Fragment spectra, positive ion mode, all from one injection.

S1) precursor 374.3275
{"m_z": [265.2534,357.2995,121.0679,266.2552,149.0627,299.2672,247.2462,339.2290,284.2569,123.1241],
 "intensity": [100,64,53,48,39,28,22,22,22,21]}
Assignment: Ion formula probably C21H44NO4+. A better scan would help confirm this. Some main peaks are unassigned, so the spectrum may be mixed. tR 7.4 min.

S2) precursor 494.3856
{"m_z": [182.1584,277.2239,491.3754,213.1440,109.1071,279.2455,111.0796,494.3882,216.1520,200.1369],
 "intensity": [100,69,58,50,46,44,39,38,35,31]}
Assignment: No formula scored well. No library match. tR 7.7 min.

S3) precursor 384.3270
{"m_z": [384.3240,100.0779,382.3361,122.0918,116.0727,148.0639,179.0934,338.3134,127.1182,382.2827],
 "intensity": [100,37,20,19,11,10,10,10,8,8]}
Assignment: Ion formula probably C26H42NO+. A better scan would help confirm this. tR 7.9 min.

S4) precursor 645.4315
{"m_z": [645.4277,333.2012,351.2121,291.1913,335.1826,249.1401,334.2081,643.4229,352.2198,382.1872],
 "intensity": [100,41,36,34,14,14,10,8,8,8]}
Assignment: Ion formula probably C36H62NaO8+. tR 7.9 min.
Peaks: 291.1913 C16H28NaO3+; 333.2012 C18H30NaO4+; 645.4277 C36H62NaO8+ (precursor)

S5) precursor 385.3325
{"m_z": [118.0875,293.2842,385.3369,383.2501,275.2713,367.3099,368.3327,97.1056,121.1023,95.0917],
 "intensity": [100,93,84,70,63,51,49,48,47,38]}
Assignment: By mass alone: 121.1023 C9H13+, 118.0875 C5H12NO2+. No formula scored well. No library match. tR 7.9 min.

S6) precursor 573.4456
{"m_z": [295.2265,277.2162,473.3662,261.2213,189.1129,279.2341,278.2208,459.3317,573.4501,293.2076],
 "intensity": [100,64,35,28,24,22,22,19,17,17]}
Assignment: Ion formula probably C36H61O5+. A better scan would help confirm this. tR 8.1 min.
Peaks: 189.1129 C9H17O4+; 261.2213 C18H29O+; 277.2162 C18H29O2+; 279.2341 C18H31O2+; 295.2265 C18H31O3+; 473.3662 C30H49O4+; 573.4501 C36H61O5+ (precursor)

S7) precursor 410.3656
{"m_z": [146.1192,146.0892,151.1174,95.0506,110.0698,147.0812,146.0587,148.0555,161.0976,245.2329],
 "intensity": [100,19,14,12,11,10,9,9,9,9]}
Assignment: By mass alone: 146.1192 C7H16NO2+, 95.0506 C6H7O+. Ranked ion formulas (unconfirmed): C25H48NO3+, score 0.18. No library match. tR 8.1 min.

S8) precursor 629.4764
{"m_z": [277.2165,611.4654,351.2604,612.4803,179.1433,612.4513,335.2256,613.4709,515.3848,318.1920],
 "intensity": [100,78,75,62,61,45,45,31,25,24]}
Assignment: Losses from the precursor: NH3 to 612.4513, H2O to 611.4654. No formula scored well. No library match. tR 8.2 min.

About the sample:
Source: Homo sapiens
Acquired on: maXis
Sample: clinical group: deceased; method: reverse phase C18, positive ESI, maXis II; extract: 80% methanol; treatment: decomposition of donor body outdoors; material: skin swab
Project: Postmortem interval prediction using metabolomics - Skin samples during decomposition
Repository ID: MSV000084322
